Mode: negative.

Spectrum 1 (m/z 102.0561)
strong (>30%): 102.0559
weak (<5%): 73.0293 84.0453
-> Tentatively 3-aminoisobutanoic acid, CC(CN)C(=O)O (C4H9NO2, [M-H]-). Collision energy 10.
Ranked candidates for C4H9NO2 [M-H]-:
0.53 3-aminoisobutanoic acid, CC(CN)C(=O)O
0.47 not listed
Peak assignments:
102.0559 precursor
84.0453 C4H6NO- (loss of H2O)
73.0293 C3H5O2- (loss of CH3N)

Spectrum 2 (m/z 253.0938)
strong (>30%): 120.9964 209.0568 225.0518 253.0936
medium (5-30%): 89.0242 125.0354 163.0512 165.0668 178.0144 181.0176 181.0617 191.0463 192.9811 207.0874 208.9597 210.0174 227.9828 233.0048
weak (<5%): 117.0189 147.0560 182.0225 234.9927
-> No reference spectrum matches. Formula: undetermined. Mass differences fit CH2O2 to 207.0874. Small ions: 89.0242 C3H5O3-. Collision energy 10.

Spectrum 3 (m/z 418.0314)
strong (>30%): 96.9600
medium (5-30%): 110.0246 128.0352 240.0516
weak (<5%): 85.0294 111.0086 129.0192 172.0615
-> Likely formula C11H17NO14S ([M-H]-, ion C11H16NO14S-). Class: Carboxylic acids and derivatives. Collision energy 40.
Ranked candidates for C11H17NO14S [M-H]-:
0.08 O=C(O)CCC(NC(=O)C(O)C(OS(=O)(=O)O)C(O)C(O)C(=O)O)C(=O)O (in silico)
0.06 O=C(O)CCC(NC(=O)C(O)C(O)C(OS(=O)(=O)O)C(O)C(=O)O)C(=O)O (in silico)
0.04 O=C(O)CCC(NC(=O)C(OS(=O)(=O)O)C(O)C(O)C(O)C(=O)O)C(=O)O (in silico)
0.82 not listed
Peak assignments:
240.0516 C10H10NO6- (loss of CH6O8S)
128.0352 C5H6NO3-
111.0086 C5H3O3-
110.0246 C5H4NO2-
96.9600 HO4S-
85.0294 C4H5O2-

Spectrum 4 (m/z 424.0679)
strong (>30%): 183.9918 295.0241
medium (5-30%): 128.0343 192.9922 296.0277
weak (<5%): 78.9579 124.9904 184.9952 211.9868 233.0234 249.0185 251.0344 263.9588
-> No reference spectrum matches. Candidate ion formulas, none certain: C13H18N3O11S-, score 0.12. Mass differences fit C5H7NO3 to 295.0241. Collision energy 50.

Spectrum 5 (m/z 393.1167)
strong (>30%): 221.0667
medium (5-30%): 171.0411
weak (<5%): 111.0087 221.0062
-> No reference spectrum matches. Candidate ion formulas, none certain: C14H21N2O11-, score 0.45. Collision energy 10.

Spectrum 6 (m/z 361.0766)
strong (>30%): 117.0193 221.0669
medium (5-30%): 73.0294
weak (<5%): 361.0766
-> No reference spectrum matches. Candidate ion formulas, none certain: C13H12F3N4O5-, score 0.11. Small ions: 73.0294 C3H5O2-. Collision energy 25.

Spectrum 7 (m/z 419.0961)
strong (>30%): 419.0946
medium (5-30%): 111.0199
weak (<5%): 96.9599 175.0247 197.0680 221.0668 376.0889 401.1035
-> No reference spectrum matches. Candidate ion formulas, none certain: C15H19N2O12-, score 0.52; C16H23N2O7S2-, score 0.20. If right, neutral C15H20N2O12, [M-H]-. Under C15H19N2O12-: peaks explained: 376.0889 C14H18NO11-, 221.0668 C8H13O7-, 197.0680 C6H13O7-, 175.0247 C6H7O6-, 111.0199 C4H3N2O2-. Mass differences fit HNCO to 376.0889. Collision energy 15.

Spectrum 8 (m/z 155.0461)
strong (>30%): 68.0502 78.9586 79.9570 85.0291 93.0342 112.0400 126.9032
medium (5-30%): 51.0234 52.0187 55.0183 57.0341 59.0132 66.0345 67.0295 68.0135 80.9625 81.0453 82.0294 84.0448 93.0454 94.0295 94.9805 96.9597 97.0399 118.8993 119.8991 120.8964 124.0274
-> Likely formula C6H8N2O3 ([M-H]-, ion C6H7N2O3-). Collision energy 50.
Ranked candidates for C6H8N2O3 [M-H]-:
0.09 5-ethyl-1,3-diazinane-2,4,6-trione, CCC1C(=O)NC(=O)NC1=O
0.05 N=C1C=CC(O)C(C(=O)O)N1 (in silico)
0.03 N#CC(=COCCO)C(N)=O (in silico)
0.83 not listed
Peak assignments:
124.0274 C5H4N2O2-•
112.0400 C5H6NO2- (loss of HNCO)
97.0399 C4H5N2O- (loss of C2H2O2)
94.0295 C5H4NO- (loss of CH3NO2)
93.0454 C5H5N2- (loss of CH2O3)
85.0291 C4H5O2- (loss of C2H2N2O)
84.0448 C4H6NO- (loss of C2HNO2)
82.0294 C4H4NO- (loss of C2H3NO2)
81.0453 C4H5N2- (loss of C2H2O3)
68.0502 C4H6N- (loss of C2HNO3)
68.0135 C3H2NO- (loss of C3H5NO2)
67.0295 C3H3N2- (loss of C3H4O3)
66.0345 C4H4N- (loss of C2H3NO3)
59.0132 C2H3O2- (loss of C4H4N2O)
57.0341 C3H5O- (loss of C3H2N2O2)
55.0183 C3H3O- (loss of C3H4N2O2)
52.0187 C3H2N- (loss of C3H5NO3)
51.0234 C4H3- (loss of C2H4N2O3)

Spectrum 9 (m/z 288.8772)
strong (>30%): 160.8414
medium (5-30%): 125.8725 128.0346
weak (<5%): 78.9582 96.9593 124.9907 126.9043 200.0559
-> Likely inorganic or metal-containing ion. Collision energy 30.

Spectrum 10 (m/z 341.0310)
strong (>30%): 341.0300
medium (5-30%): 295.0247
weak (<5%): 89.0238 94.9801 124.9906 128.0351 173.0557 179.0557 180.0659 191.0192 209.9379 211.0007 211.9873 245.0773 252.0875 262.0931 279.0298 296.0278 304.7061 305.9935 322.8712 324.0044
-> Ion formula probably C9H13N2O10S-. Another ion of the same compound would help confirm this. Collision energy 10.
Peak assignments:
341.0300 precursor
324.0044 C9H10NO10S- (loss of NH3)
295.0247 C8H11N2O8S- (loss of CH2O2)
245.0773 C9H13N2O6- (loss of O4S)
211.9873 C4H6NO7S- (loss of C5H7NO3)
191.0192 C6H7O7- (loss of C3H6N2O3S)
180.0659 C9H10NO3- (loss of H3NO7S)
179.0557 C6H11O6- (loss of C3H2N2O4S)
124.9906 C2H5O4S-
94.9801 CH3O3S-

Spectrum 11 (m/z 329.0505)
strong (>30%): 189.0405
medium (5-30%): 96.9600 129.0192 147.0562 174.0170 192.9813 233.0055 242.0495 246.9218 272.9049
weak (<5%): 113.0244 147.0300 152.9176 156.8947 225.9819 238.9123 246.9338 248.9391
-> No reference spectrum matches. Formula: undetermined. Collision energy 25.

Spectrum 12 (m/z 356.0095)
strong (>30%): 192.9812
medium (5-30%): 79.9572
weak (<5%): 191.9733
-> Likely inorganic or metal-containing ion. Collision energy 30.

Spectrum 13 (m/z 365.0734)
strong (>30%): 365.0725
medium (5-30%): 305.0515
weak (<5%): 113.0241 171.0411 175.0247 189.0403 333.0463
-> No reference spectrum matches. Formula: undetermined. Mass differences fit CH4O to 333.0463, C2H4O2 to 305.0515. Small ions: 113.0241 C5H5O3-. Commonly read as 113.0241 (hexuronic acid or hexose fragment), though other structures fit. Collision energy 10.

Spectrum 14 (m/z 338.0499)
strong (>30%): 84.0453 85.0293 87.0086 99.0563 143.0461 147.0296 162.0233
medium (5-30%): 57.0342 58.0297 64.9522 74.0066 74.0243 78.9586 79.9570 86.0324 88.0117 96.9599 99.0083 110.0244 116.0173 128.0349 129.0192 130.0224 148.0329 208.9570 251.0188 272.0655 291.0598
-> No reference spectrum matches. Candidate ion formulas, none certain: C10H16N3O6S2-, score 0.36. Small ions: 128.0349 C5H6NO3-, 110.0244 C5H4NO2-, 99.0563 C4H7N2O-, 99.0083 C4H3O3-, 87.0086 C3H3O3-, 85.0293 C4H5O2-, 84.0453 C4H6NO-, 74.0243 C2H4NO2-, 58.0297 C2H4NO-, 57.0342 C3H5O-. Collision energy 40.

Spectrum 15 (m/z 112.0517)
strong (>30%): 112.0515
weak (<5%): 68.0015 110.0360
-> Likely formula C4H7N3O ([M-H]-, ion C4H6N3O-). Collision energy 20.
Ranked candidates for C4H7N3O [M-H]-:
0.33 Creatinine, CN1CC(=O)NC1=N
0.20 3-cyano-1,1-dimethylurea, CN(C)C(=O)NC#N
0.47 not listed
Peak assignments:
112.0515 precursor
68.0015 C2N2O-•

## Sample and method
Species named by the depositors: Homo sapiens
Data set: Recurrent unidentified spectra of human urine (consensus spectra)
